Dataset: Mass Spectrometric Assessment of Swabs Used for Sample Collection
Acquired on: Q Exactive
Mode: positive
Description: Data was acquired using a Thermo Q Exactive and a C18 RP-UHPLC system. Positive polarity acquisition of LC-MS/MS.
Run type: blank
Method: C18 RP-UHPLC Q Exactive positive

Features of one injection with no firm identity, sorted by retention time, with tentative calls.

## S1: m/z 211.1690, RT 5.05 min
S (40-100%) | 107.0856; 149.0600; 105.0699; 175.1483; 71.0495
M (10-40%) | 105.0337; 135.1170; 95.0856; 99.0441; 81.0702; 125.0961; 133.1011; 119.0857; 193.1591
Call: Likely formula C13H22O2 ([M+H]+, ion C13H23O2+). Estimated probability 0.90.
Peak assignments: 71.0495 = C4H7O+ | 81.0702 = C6H9+ | 95.0856 = C7H11+ | 99.0441 = C5H7O2+ | 105.0699 = C8H9+ | 107.0856 = C8H11+ | 125.0961 = C8H13O+ loss of C5H10O | 133.1011 = C10H13+ loss of C3H10O2 | 135.1170 = C10H15+ loss of C3H8O2 | 175.1483 = C13H19+ loss of 2 H2O | 193.1591 = C13H21O+ loss of H2O
Ranked candidates for C13H22O2 [M+H]+: 9% CC(=O)CCC=C(C)CCC(=O)C(C)C (in silico) | 7% C=C1CCC(O)C(C)(C)C1CCC(C)=O | 4% 4-(4-hydroxy-2,6,6-trimethylcyclohexen-1-yl)butan-2-one, CC(=O)CCC1=C(C)CC(O)CC1(C)C | 80% other

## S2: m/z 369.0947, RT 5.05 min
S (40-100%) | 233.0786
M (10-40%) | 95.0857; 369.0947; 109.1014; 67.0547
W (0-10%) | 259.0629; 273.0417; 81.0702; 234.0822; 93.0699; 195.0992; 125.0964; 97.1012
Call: Ion formula probably C18H18NaO7+. Estimated probability 0.66.
Peak assignments: 67.0547 = C5H7+ | 81.0702 = C6H9+ | 93.0699 = C7H9+ | 95.0857 = C7H11+ | 109.1014 = C8H13+ | 125.0964 = C8H13O+ | 233.0786 = C11H14NaO4+ | 369.0947 = C18H18NaO7+ (precursor)

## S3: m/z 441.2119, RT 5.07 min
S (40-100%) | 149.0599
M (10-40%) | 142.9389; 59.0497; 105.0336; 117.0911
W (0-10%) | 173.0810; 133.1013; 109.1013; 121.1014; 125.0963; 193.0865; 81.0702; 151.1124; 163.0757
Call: Ion formula probably C22H33O9+. Estimated probability 0.64.
Peak assignments: 59.0497 = C3H7O+ | 81.0702 = C6H9+ | 105.0336 = C7H5O+ | 109.1013 = C8H13+ | 117.0911 = C6H13O2+ | 121.1014 = C9H13+ | 125.0963 = C8H13O+ | 133.1013 = C10H13+ | 149.0599 = C9H9O2+ | 151.1124 = C10H15O+ | 163.0757 = C10H11O2+ | 173.0810 = C8H13O4+ | 193.0865 = C11H13O3+

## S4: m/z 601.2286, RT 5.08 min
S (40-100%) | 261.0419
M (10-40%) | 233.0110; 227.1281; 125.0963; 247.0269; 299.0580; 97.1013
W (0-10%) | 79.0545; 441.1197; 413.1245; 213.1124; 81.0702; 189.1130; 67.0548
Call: Small ions: 125.0963 C8H13O+, 97.1013 C7H13+, 81.0702 C6H9+, 79.0545 C6H7+, 67.0548 C5H7+.

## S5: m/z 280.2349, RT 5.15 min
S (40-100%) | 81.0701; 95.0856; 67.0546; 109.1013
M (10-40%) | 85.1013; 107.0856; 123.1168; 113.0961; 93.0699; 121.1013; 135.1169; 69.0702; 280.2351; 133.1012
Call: Composition C18H31O2+; not identified further. Class: Fatty Acyls. The selected precursor is its M+1 isotope peak. Estimated probability 0.94.

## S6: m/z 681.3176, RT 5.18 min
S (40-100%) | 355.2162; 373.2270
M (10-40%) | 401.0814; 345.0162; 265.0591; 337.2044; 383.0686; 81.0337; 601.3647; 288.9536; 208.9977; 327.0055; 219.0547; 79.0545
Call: Small ions: 81.0337 C5H5O+, 79.0545 C6H7+.

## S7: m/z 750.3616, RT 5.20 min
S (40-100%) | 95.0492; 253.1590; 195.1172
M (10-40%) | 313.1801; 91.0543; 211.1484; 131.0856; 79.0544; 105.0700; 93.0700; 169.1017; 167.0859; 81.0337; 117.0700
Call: Tentative formulas, best first: C45H52NO9+ (100% of fragment height). Small ions: 169.1017 C13H13+, 131.0856 C10H11+, 117.0700 C9H9+, 105.0700 C8H9+, 95.0492 C6H7O+, 93.0700 C7H9+, 91.0543 C7H7+, 81.0337 C5H5O+, 79.0544 C6H7+. Often a marker: 91.0543 (benzyl or tropylium); isomers are possible.

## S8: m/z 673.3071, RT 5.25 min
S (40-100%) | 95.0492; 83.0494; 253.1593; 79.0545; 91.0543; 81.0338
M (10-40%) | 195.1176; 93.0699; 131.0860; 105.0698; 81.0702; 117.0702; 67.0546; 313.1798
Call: Ion formula probably C32H49O15+. Another ion of the same compound would help confirm this. Estimated probability 0.80.
Peak assignments: 67.0546 = C5H7+ | 79.0545 = C6H7+ | 81.0338 = C5H5O+ | 81.0702 = C6H9+ | 83.0494 = C5H7O+ | 91.0543 = C7H7+ | 93.0699 = C7H9+ | 95.0492 = C6H7O+ | 105.0698 = C8H9+ | 117.0702 = C9H9+ | 131.0860 = C10H11+ | 195.1176 = C15H15+ | 253.1593 = C18H21O+ | 313.1798 = C20H25O3+

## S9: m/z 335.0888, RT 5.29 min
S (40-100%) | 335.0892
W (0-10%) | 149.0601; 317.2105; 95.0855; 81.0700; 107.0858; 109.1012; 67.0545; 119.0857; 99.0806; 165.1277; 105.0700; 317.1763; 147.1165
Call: Ion formula probably C15H20KO6+. Another ion of the same compound would help confirm this. Estimated probability 0.60.
Peak assignments: 67.0545 = C5H7+ | 81.0700 = C6H9+ | 95.0855 = C7H11+ | 99.0806 = C6H11O+ | 105.0700 = C8H9+ | 107.0858 = C8H11+ | 109.1012 = C8H13+ | 119.0857 = C9H11+ | 147.1165 = C11H15+ | 149.0601 = C9H9O2+ | 165.1277 = C11H17O+ | 335.0892 = C15H20KO6+ (precursor)

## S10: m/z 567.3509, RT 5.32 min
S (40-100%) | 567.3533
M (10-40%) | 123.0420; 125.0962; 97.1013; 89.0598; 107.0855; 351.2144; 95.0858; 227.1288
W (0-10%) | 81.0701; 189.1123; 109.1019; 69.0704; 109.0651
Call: Tentative formulas, best first: C29H52NaO9+ (100% of fragment height). Small ions: 125.0962 C8H13O+, 109.1019 C8H13+, 109.0651 C7H9O+, 107.0855 C8H11+, 97.1013 C7H13+, 95.0858 C7H11+, 89.0598 C4H9O2+, 81.0701 C6H9+, 69.0704 C5H9+. Often a marker: 89.0598 (polyethylene glycol unit); isomers are possible.

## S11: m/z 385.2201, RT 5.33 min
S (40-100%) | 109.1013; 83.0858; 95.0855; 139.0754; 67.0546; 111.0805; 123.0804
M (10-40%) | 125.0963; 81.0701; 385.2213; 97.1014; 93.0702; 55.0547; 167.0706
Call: Ion formula probably C20H33O7+. This scan alone may not settle the call. Estimated probability 0.74.
Peak assignments: 55.0547 = C4H7+ | 67.0546 = C5H7+ | 81.0701 = C6H9+ | 83.0858 = C6H11+ | 93.0702 = C7H9+ | 95.0855 = C7H11+ | 97.1014 = C7H13+ | 109.1013 = C8H13+ | 111.0805 = C7H11O+ | 123.0804 = C8H11O+ | 125.0963 = C8H13O+ | 139.0754 = C8H11O2+ | 167.0706 = C9H11O3+ | 385.2213 = C20H33O7+ (precursor)

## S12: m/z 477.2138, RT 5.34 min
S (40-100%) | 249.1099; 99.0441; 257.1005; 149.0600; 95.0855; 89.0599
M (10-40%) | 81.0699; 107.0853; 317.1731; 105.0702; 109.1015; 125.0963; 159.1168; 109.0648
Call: Small ions: 159.1168 C12H15+, 125.0963 C8H13O+, 109.1015 C8H13+, 109.0648 C7H9O+, 107.0853 C8H11+, 105.0702 C8H9+, 99.0441 C5H7O2+, 95.0855 C7H11+, 89.0599 C4H9O2+, 81.0699 C6H9+. Often a marker: 89.0599 (polyethylene glycol unit); isomers are possible.

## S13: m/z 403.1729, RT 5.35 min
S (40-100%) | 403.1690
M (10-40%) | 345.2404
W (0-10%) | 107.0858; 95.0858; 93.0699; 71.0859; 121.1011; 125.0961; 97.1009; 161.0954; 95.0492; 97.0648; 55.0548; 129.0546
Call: Small ions: 125.0961 C8H13O+, 121.1011 C9H13+, 107.0858 C8H11+, 97.1009 C7H13+, 95.0858 C7H11+, 95.0492 C6H7O+, 93.0699 C7H9+, 71.0859 C5H11+, 55.0548 C4H7+.

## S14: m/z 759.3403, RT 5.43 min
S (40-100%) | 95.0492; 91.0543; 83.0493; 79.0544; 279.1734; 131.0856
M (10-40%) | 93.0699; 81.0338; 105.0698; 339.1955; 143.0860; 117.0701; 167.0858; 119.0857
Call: Tentative formulas, best first: C36H55O17+ (100% of fragment height). Small ions: 143.0860 C11H11+, 131.0856 C10H11+, 119.0857 C9H11+, 117.0701 C9H9+, 105.0698 C8H9+, 95.0492 C6H7O+, 93.0699 C7H9+, 91.0543 C7H7+, 83.0493 C5H7O+, 81.0338 C5H5O+, 79.0544 C6H7+. Often a marker: 91.0543 (benzyl or tropylium); isomers are possible.

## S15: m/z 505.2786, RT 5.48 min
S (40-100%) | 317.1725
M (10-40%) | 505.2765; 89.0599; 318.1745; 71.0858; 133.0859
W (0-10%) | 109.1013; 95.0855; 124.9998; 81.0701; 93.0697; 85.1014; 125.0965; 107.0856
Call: Likely formula C26H42O8 ([M+Na]+, ion C26H42NaO8+). This scan alone may not settle the call. Estimated probability 0.88.
Peak assignments: 71.0858 = C5H11+ | 81.0701 = C6H9+ | 85.1014 = C6H13+ | 89.0599 = C4H9O2+ | 93.0697 = C7H9+ | 95.0855 = C7H11+ | 107.0856 = C8H11+ | 109.1013 = C8H13+ | 125.0965 = C8H13O+ | 133.0859 = C6H13O3+ | 317.1725 = C17H26NaO4+ | 505.2765 = C26H42NaO8+ (precursor)

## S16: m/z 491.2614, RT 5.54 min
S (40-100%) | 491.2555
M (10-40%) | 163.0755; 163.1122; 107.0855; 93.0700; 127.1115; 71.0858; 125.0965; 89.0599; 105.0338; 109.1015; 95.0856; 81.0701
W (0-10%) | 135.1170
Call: Small ions: 163.1122 C11H15O+, 135.1170 C10H15+, 125.0965 C8H13O+, 109.1015 C8H13+, 107.0855 C8H11+, 95.0856 C7H11+, 93.0700 C7H9+, 89.0599 C4H9O2+, 81.0701 C6H9+, 71.0858 C5H11+. Often a marker: 89.0599 (polyethylene glycol unit); isomers are possible.

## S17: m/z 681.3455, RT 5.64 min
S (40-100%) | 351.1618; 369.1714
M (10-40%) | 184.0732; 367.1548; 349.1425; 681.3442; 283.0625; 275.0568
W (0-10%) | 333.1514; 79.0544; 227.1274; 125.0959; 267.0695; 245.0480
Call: Small ions: 79.0544 C6H7+.

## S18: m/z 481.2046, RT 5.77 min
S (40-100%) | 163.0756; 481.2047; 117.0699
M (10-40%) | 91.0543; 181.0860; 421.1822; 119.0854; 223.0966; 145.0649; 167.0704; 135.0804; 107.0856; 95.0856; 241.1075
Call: Tentative formulas, best first: C17H38O13P+ (97% of fragment height); C19H33N2O12+ (96% of fragment height); C22H34NaO10+ (97% of fragment height). Small ions: 119.0854 C9H11+, 117.0699 C9H9+, 107.0856 C8H11+, 95.0856 C7H11+, 91.0543 C7H7+. Often a marker: 91.0543 (benzyl or tropylium); isomers are possible.

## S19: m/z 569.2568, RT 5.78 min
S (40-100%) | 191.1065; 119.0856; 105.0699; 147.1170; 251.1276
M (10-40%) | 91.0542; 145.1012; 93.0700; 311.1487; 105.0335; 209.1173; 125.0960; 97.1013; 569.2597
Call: Tentative formulas, best first: C28H41O12+ (100% of fragment height). Small ions: 147.1170 C11H15+, 145.1012 C11H13+, 119.0856 C9H11+, 105.0699 C8H9+, 97.1013 C7H13+, 93.0700 C7H9+, 91.0542 C7H7+. Often a marker: 91.0542 (benzyl or tropylium); isomers are possible.

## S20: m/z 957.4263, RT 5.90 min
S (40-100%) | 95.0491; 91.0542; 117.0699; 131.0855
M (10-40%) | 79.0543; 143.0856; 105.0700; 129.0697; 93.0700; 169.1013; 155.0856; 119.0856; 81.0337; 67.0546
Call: Small ions: 169.1013 C13H13+, 155.0856 C12H11+, 143.0856 C11H11+, 131.0855 C10H11+, 129.0697 C10H9+, 119.0856 C9H11+, 117.0699 C9H9+, 105.0700 C8H9+, 93.0700 C7H9+, 91.0542 C7H7+, 81.0337 C5H5O+, 79.0543 C6H7+, 67.0546 C5H7+. Often a marker: 91.0542 (benzyl or tropylium); isomers are possible.

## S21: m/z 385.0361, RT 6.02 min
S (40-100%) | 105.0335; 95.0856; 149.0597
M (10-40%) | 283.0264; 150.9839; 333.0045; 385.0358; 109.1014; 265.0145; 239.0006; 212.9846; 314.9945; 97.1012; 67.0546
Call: Tentative formulas, best first: C14H14ClN4O5S+ (100% of fragment height). Small ions: 109.1014 C8H13+, 97.1012 C7H13+, 95.0856 C7H11+, 67.0546 C5H7+.

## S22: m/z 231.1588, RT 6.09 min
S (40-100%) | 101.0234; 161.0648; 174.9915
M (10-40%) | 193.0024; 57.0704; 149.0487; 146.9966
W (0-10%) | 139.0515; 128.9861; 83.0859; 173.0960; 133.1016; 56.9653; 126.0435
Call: Ion formula probably C12H23O4+. Another ion of the same compound would help confirm this.

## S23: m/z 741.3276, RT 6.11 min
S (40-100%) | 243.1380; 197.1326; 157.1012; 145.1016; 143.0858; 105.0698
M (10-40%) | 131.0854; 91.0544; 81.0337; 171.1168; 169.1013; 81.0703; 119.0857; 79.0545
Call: Tentative formulas, best first: C31H53N2O18+ (100% of fragment height); C43H49O11+ (100% of fragment height). Assuming C31H53N2O18+: main product ions: 243.1380 C16H19O2+, 197.1326 C15H17+, 171.1168 C13H15+, 169.1013 C13H13+, 157.1012 C12H13+, 145.1016 C11H13+, 143.0858 C11H11+, 131.0854 C10H11+, 119.0857 C9H11+, 105.0698 C8H9+, 91.0544 C7H7+, 81.0703 C6H9+, 81.0337 C5H5O+, 79.0545 C6H7+.

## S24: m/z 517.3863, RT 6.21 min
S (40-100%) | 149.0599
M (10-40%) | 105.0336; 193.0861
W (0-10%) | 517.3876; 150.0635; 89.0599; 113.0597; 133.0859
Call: Tentative formulas, best first: C32H53O5+ (90% of fragment height); C27H53N2O7+ (100% of fragment height).

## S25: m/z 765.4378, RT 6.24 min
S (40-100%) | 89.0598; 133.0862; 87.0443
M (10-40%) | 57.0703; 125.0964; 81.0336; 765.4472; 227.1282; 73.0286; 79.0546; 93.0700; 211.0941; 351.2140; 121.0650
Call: Ion formula probably C36H65N2O15+. Another ion of the same compound would help confirm this. Estimated probability 0.51.
Peak assignments: 57.0703 = C4H9+ | 73.0286 = C3H5O2+ | 79.0546 = C6H7+ | 81.0336 = C5H5O+ | 87.0443 = C4H7O2+ | 89.0598 = C4H9O2+ | 93.0700 = C7H9+ | 121.0650 = C8H9O+ | 125.0964 = C8H13O+ | 133.0862 = C6H13O3+ | 227.1282 = C12H19O4+ | 351.2140 = C15H31N2O7+ | 765.4472 = C36H65N2O15+ (precursor)

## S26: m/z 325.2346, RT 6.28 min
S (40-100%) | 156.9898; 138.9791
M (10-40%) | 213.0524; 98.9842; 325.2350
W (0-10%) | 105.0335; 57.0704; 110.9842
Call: Ion formula probably C17H34NaO4+.

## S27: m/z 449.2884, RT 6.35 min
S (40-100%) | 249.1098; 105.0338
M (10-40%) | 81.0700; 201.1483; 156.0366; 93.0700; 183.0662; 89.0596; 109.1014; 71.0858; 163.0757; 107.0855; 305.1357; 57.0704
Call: Small ions: 109.1014 C8H13+, 107.0855 C8H11+, 93.0700 C7H9+, 89.0596 C4H9O2+, 81.0700 C6H9+, 71.0858 C5H11+, 57.0704 C4H9+.

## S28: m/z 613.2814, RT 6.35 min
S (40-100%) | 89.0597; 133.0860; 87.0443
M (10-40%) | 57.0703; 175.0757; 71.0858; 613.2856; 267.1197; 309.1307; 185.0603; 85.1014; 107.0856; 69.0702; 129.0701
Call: Ion formula probably C26H49N2O10S2+. The call may need more than this one scan. Estimated probability 0.61.
Peak assignments: 57.0703 = C4H9+ | 69.0702 = C5H9+ | 71.0858 = C5H11+ | 85.1014 = C6H13+ | 87.0443 = C4H7O2+ | 89.0597 = C4H9O2+ | 107.0856 = C8H11+ | 129.0701 = C10H9+ | 133.0860 = C6H13O3+ | 175.0757 = C11H11O2+ | 185.0603 = C12H9O2+ | 613.2856 = C26H49N2O10S2+ (precursor)

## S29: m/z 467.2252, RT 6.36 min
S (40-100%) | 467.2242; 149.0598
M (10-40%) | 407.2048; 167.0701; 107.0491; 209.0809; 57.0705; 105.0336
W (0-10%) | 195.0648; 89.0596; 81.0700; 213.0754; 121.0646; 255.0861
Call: Tentative formulas, best first: C24H35O9+ (94% of fragment height). Precursor loses C2H4O2 to 407.2048. Small ions: 89.0596 C4H9O2+, 81.0700 C6H9+, 57.0705 C4H9+.
